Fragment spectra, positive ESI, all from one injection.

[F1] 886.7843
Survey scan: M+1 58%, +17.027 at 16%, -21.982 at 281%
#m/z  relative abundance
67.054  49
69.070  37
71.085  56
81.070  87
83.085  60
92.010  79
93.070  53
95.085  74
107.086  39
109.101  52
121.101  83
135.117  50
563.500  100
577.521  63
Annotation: Best ion formula, uncertain: C56H104NO6+. Eluted at 25.6 min. Collision energy 30.
Peak formulas, by exact mass: 67.054 = C5H7+; 69.070 = C5H9+; 71.085 = C5H11+; 81.070 = C6H9+; 83.085 = C6H11+; 93.070 = C7H9+; 95.085 = C7H11+; 107.086 = C8H11+; 109.101 = C8H13+; 121.101 = C9H13+; 135.117 = C10H15+; 563.500 = C36H67O4+

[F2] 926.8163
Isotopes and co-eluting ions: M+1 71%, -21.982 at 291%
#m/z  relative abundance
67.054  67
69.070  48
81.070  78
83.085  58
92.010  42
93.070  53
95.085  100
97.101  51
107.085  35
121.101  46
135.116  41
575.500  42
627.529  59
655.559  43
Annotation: Best ion formula, uncertain: C59H108NO6+. Eluted at 25.6 min. Collision energy 30.
Peak formulas, by exact mass: 67.054 = C5H7+; 69.070 = C5H9+; 81.070 = C6H9+; 83.085 = C6H11+; 93.070 = C7H9+; 95.085 = C7H11+; 97.101 = C7H13+; 107.085 = C8H11+; 121.101 = C9H13+; 135.116 = C10H15+; 575.500 = C37H67O4+

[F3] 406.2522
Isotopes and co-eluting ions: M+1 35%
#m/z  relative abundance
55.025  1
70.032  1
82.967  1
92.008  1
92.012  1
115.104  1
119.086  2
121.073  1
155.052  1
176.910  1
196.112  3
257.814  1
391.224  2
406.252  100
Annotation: Composition C30H32N+; not identified further. This scan alone may not settle the call. Eluted at 25.6 min. Collision energy 30.

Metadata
Organism or sample type: Mus musculus
Instrument: Thermo Q Exactive Orbitrap
This injection: dose: 100 uM; treatment: even-chain fatty acid mix (FA 16:0, FA 16:1(9Z)); time: 96 h; strain: 3T3-L1; genotype: wild type; material: differentiated adipocytes (cultured cells)
Project: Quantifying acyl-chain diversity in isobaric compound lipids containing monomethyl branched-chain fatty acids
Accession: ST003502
